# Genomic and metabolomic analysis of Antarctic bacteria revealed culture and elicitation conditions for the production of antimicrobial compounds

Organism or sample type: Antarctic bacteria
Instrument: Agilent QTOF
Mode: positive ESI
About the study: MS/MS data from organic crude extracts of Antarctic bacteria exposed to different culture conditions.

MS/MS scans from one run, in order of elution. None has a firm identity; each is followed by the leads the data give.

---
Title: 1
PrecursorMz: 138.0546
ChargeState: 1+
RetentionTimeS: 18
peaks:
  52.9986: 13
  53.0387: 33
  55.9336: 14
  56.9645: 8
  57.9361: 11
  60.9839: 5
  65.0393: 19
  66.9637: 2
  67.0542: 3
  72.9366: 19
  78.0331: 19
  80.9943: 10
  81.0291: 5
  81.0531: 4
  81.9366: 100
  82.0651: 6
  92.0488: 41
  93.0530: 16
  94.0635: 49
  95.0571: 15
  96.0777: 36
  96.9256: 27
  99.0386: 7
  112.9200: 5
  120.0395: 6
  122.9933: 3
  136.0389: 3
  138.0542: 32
Composition C7H8NO2+; not identified further. Much of the strong signal is not assigned to this ion.

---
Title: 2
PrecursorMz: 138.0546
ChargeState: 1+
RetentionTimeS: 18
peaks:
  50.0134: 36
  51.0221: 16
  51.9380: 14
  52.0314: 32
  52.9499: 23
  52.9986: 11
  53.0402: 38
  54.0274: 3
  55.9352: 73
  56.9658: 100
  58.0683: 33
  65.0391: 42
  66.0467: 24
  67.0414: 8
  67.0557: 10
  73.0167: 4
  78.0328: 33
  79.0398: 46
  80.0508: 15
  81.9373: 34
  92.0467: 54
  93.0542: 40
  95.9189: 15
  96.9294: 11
Composition C7H8NO2+; not identified further. This scan alone may not settle the call. Much of the strong signal is not assigned to this ion.

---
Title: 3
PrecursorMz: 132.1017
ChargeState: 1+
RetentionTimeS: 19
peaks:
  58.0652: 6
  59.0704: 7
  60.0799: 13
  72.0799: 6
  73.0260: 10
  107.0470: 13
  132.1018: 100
Composition C6H14NO2+; not identified further.

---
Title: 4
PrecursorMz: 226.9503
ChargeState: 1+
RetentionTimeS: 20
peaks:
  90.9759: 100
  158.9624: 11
Likely salt cluster ion: C3HO4F3Na3+. This scan alone may not settle the call. (p = 0.95)

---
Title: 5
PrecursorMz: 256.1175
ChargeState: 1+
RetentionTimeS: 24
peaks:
  87.0420: 3
  97.0253: 2
  101.0655: 2
  110.0589: 15  # C6H8NO+
  115.0395: 1
  126.0964: 1
  136.0742: 3  # C8H10NO+
  140.0727: 1
  150.0919: 1  # C9H12NO+
  159.1243: 3
  181.1029: 2
  213.1308: 1
  222.8713: 1
  224.0550: 1
  224.0892: 21  # C11H14NO4+ (CH4O lost)
  225.0916: 1
  239.1021: 1
  256.1177: 100  # C12H18NO5+ (precursor)
Ion C12H18NO5+, likely [M+H]+ of C12H17NO5; structure open. This scan alone may not settle the call. (p = 0.77)

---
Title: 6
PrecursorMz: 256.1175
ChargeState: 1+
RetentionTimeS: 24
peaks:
  59.0510: 11
  61.0309: 14
  69.0339: 24  # C4H5O+
  70.0405: 11
  71.0485: 12  # C4H7O+
  80.0549: 2
  82.9583: 18
  97.0288: 6  # C5H5O2+
  98.0943: 5
  101.0581: 17  # C5H9O2+
  109.9688: 11
  110.0603: 100  # C6H8NO+
  111.0631: 10
  112.0619: 3
  120.0844: 6
  151.0932: 6
  156.0614: 8
  167.0004: 5
  223.7466: 2
  224.0907: 87  # C11H14NO4+ (CH4O lost)
  225.0938: 22
  227.1040: 15
  239.1074: 4
  256.1172: 91  # C12H18NO5+ (precursor)
Ion C12H18NO5+, likely [M+H]+ of C12H17NO5; structure open. This scan alone may not settle the call. (p = 0.77)

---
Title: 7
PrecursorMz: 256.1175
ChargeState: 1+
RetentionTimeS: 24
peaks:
  55.0176: 6  # C3H3O+
  57.0325: 5  # C3H5O+
  59.0474: 4
  60.9864: 7
  65.0377: 13  # C5H5+
  67.0406: 3
  69.0342: 35  # C4H5O+
  85.0278: 13  # C4H5O2+
  85.0653: 5  # C5H9O+
  98.0639: 5
  99.0418: 2
  109.0629: 3
  110.0595: 100  # C6H8NO+
  111.0580: 2
  116.0446: 4
  120.0434: 3
  138.0503: 4
  150.0707: 4
  161.1037: 5
Best ion formula, uncertain: C12H18NO5+. (p = 0.68).
Ranked candidates for C12H17NO5 [M+H]+: 4-aminophenyl alpha-fucoside, CC1OC(Oc2ccc(N)cc2)C(O)C(O)C1O: 0.36; other: 0.64

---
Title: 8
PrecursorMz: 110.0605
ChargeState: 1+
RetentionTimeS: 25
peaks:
  51.0213: 32  # C4H3+ (C2H5NO lost)
  52.9656: 10
  53.0381: 12  # C4H5+ (C2H3NO lost)
  53.9997: 10
  54.0336: 10  # C3H4N+ (C3H4O lost)
  55.0356: 11
  55.9353: 4
  63.0217: 14  # C5H3+ (CH5NO lost)
  65.0374: 32  # C5H5+ (CH3NO lost)
  66.0344: 52  # C4H4N+ (C2H4O lost)
  67.0416: 42
  68.0114: 12  # C3H2NO+ (C3H6 lost)
  80.0491: 100  # C5H6N+ (CH2O lost)
  81.0513: 15
  94.0283: 18  # C5H4NO+ (CH4 lost)
  95.0373: 9
  110.0581: 14  # C6H8NO+ (precursor)
Composition C6H8NO+; not identified further. This scan alone may not settle the call. (p = 0.95)

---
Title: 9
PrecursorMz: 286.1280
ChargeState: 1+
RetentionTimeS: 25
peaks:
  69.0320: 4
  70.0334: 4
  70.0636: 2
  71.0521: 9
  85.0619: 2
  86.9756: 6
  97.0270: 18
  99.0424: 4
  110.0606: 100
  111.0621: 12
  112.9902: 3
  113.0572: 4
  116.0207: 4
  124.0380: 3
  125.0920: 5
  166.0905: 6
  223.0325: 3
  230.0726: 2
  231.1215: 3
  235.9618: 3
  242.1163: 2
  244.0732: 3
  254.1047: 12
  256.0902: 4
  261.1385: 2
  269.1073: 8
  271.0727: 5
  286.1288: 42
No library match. Formula candidates: C13H21ClN3O2+ 0.18.

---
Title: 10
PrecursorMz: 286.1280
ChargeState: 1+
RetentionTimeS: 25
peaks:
  53.0389: 11  # C4H5+
  55.0525: 6  # C4H7+
  57.0318: 3
  61.0251: 3
  69.0319: 20  # C4H5O+
  70.0346: 3
  71.0491: 9  # C4H7O+
  81.0514: 6
  81.9874: 2
  82.0659: 6  # C5H8N+
  95.0128: 3
  97.0263: 7
  106.0650: 5  # C7H8N+
  109.0521: 5
  110.0598: 100  # C6H8NO+
  111.0598: 8
  127.0584: 2
  211.1219: 3
  213.0896: 5
  227.1018: 3
Ion C13H20NO6+, likely [M+H]+ of C13H19NO6; structure open. This scan alone may not settle the call. (p = 0.91).
Ranked candidates for C13H19NO6 [M+H]+: COC1C(CO)OC(Oc2ccc(N)cc2)C(O)C1O: 0.04; 2-(4-aminophenoxy)-6-(methoxymethyl)oxane-3,4,5-triol, COCC1OC(Oc2ccc(N)cc2)C(O)C(O)C1O: 0.04; COC1C(O)C(CO)OC(Oc2ccc(N)cc2)C1O: 0.03; other: 0.89

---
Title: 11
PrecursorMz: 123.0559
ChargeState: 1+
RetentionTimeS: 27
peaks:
  57.0216: 1
  78.0337: 4  # C5H4N+ (CH3NO lost)
  80.0489: 10  # C5H6N+ (HNCO lost)
  81.0391: 1
  81.0512: 1
  95.0508: 2
  95.0701: 1
  96.0770: 1
  97.0457: 1
  106.0266: 1
  123.0556: 100  # C6H7N2O+ (precursor)
[M+H]+ of C6H6N2O, probably Nicotinamide, NC(=O)c1cccnc1. Likely class: Pyridines and derivatives. This scan alone may not settle the call. (p = 0.85).
Ranked candidates for C6H6N2O [M+H]+: Nicotinamide, NC(=O)c1cccnc1: 0.85; other: 0.15

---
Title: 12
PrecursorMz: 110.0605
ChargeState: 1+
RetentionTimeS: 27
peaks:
  51.0215: 19  # C4H3+ (C2H5NO lost)
  52.0170: 18  # C3H2N+ (C3H6O lost)
  53.0013: 20  # C3HO+ (C3H7N lost)
  53.0397: 39  # C4H5+ (C2H3NO lost)
  55.0278: 13
  55.0532: 11  # C4H7+ (C2HNO lost)
  55.9338: 9
  56.0473: 11
  56.0571: 7
  65.0386: 53  # C5H5+ (CH3NO lost)
  66.0343: 38  # C4H4N+ (C2H4O lost)
  67.0209: 9
  67.0425: 54
  68.0470: 4
  72.9374: 4
  76.0176: 4
  80.0496: 69  # C5H6N+ (CH2O lost)
  83.0687: 8
  93.0548: 12
  94.0267: 100
  110.0584: 16  # C6H8NO+ (precursor)
Ion C6H8NO+, likely [M+H]+ of C6H7NO; structure open. Likely class: Pyridines and derivatives. (p = 0.97).
Ranked candidates for C6H7NO [M+H]+: 6-Methyl-3-hydroxypyridine, Cc1ccc(O)cn1: 0.35; other: 0.65

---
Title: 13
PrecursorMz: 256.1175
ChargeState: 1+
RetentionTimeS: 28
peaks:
  53.0381: 9  # C4H5+
  55.0178: 13  # C3H3O+
  55.0521: 9
  59.0481: 4  # C3H7O+
  68.0117: 4
  69.0328: 42  # C4H5O+
  71.0478: 9  # C4H7O+
  77.0360: 5
  82.0272: 5  # C4H4NO+
  82.0640: 9  # C5H8N+
  84.0787: 5
  92.0521: 3
  94.0135: 3
  97.0281: 2
  107.0675: 5
  110.0601: 100  # C6H8NO+
  111.0627: 14
  124.0723: 14
  132.0676: 4
  142.0821: 4
  161.9144: 9
Ion C12H18NO5+, likely [M+H]+ of C12H17NO5; structure open. (p = 0.83).
Ranked candidates for C12H17NO5 [M+H]+: 4-aminophenyl alpha-fucoside, CC1OC(Oc2ccc(N)cc2)C(O)C(O)C1O: 0.10; other: 0.90

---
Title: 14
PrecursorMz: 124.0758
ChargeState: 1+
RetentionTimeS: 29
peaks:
  53.0402: 37
  54.0298: 8
  54.0453: 12
  55.0157: 11
  56.9399: 6
  58.9932: 2
  62.0137: 16
  63.0220: 2
  64.0280: 13
  67.0423: 3
  68.0458: 6
  69.0559: 11
  78.0341: 5  # C5H4N+ (C2H6O lost)
  79.0387: 6
  79.0552: 14  # C6H7+ (CH3NO lost)
  80.0484: 100  # C5H6N+ (C2H4O lost)
  81.0549: 35
  94.0637: 49  # C6H8N+ (CH2O lost)
  98.0557: 4
  108.0413: 9
  109.0584: 5
Composition C7H10NO+; not identified further. This scan alone may not settle the call. (p = 0.98)

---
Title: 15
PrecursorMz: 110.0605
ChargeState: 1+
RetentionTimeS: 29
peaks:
  53.0006: 3  # C3HO+ (C3H7N lost)
  55.0297: 5
  55.0396: 2
  55.0546: 2  # C4H7+ (C2HNO lost)
  55.9332: 6
  56.0543: 5
  65.0379: 10  # C5H5+ (CH3NO lost)
  66.0455: 4
  67.0419: 20
  68.0499: 3  # C4H6N+ (C2H2O lost)
  69.0518: 1
  70.0284: 2  # C3H4NO+ (C3H4 lost)
  78.0339: 2  # C5H4N+ (CH4O lost)
  80.0479: 3  # C5H6N+ (CH2O lost)
  81.0572: 3
  81.9368: 4
  82.0652: 14  # C5H8N+ (CO lost)
  92.0489: 13  # C6H6N+ (H2O lost)
  95.0361: 5
  108.0435: 3
  110.0598: 100  # C6H8NO+ (precursor)
Ion C6H8NO+, likely [M+H]+ of C6H7NO; structure open. (p = 0.90)
